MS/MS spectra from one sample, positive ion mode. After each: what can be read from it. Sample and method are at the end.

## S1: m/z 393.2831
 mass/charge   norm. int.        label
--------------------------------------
    209.1282            8 C11H17N2O2+
    275.1777            5
    292.2030           11
    293.1870           10 C16H25N2O3+
    302.1874           18 C19H26O3+•
    376.2602          100 C21H34N3O3+ (NH3 lost)
    377.2638           22
Result: Tentatively CC(C)(C)C(=O)Nc1cc(NC(=O)C(C)(C)C)cc(NC(=O)C(C)(C)C)c1 (C21H33N3O3, [M+NH4]+). Class: Benzene and substituted derivatives. Confidence 0.67. Observed at 9.5 min.
Possible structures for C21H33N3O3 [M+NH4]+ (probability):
- CC(C)(C)C(=O)Nc1cc(NC(=O)C(C)(C)C)cc(NC(=O)C(C)(C)C)c1, p=0.67
- N-[3,5-bis(2-methylbutanoylamino)phenyl]-2-methylbutanamide, CCC(C)C(=O)Nc1cc(NC(=O)C(C)CC)cc(NC(=O)C(C)CC)c1, p=0.05
- not listed, p=0.28

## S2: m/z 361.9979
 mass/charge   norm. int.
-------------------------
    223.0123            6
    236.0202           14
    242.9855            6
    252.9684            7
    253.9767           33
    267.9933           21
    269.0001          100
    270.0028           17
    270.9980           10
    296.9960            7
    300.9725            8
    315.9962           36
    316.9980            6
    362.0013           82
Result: Reads as metal adduct ion. Confidence 0.56. Observed at 9.6 min.

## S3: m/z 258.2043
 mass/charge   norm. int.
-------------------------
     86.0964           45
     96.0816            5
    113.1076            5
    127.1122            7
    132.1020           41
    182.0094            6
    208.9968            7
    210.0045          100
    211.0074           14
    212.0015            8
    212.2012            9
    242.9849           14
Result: Likely formula C14H27NO3 ([M+H]+, ion C14H28NO3+). Observed at 9.5 min.

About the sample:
Sample origin: Burkholderia
Mass spectrometer: impact
Genotype: hmgA variant
Strain: Burkholderia cenocepacia J2315 hmgA variant
Extract: ethyl acetate
Time: 48 h
Medium: LB
Project: Burkholderia trimethoprim LB
Accession: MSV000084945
